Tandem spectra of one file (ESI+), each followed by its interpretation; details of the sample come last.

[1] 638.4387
60.0815 ... 2
86.0963 ... 10 (C5H12N+)
104.1068 ... 3
124.9999 ... 4
165.0908 ... 4
167.9937 ... 5
184.0732 ... 100 (C5H15NO4P+)
185.0769 ... 10
186.0810 ... 2
638.4377 ... 1 (precursor)
ID: A weak lead: PC O-24:1;O2, C32H64NO9P, [M+H]+. Estimated probability 0.73. Observed at 5.3 min.

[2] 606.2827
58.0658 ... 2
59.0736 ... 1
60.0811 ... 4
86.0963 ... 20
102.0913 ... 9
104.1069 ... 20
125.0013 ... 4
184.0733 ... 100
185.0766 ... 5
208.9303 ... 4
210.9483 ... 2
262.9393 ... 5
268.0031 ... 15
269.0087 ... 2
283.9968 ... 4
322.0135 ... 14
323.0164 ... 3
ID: Fragments with one fitting formula: 104.1069 C5H14NO+, 86.0963 C5H12N+. Often a marker: 104.1069 (choline); isomers are possible. No confident formula. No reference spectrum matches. Observed at 5.4 min.

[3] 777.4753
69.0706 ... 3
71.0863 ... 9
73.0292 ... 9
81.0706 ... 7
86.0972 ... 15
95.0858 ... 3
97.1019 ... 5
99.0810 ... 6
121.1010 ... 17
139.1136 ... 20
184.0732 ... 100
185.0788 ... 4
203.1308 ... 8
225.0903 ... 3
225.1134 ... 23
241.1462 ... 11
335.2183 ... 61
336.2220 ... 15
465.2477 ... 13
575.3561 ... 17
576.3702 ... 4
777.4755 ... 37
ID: Fragments with one fitting formula: 121.1010 C9H13+, 99.0810 C6H11O+, 86.0972 C5H12N+, 81.0706 C6H9+, 73.0292 C3H5O2+, 71.0863 C5H11+. No confident formula. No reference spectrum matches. Observed at 5.5 min.

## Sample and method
Organism or sample type: Homo sapiens
Instrument: Q Exactive
Preparation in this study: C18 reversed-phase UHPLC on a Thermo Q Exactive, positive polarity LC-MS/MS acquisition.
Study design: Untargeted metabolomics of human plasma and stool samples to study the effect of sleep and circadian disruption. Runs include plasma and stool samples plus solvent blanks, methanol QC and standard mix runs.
Material: blood plasma
Method: C18 RP-UHPLC, positive mode, Q Exactive
Project: ONR HumanStudy
Accession: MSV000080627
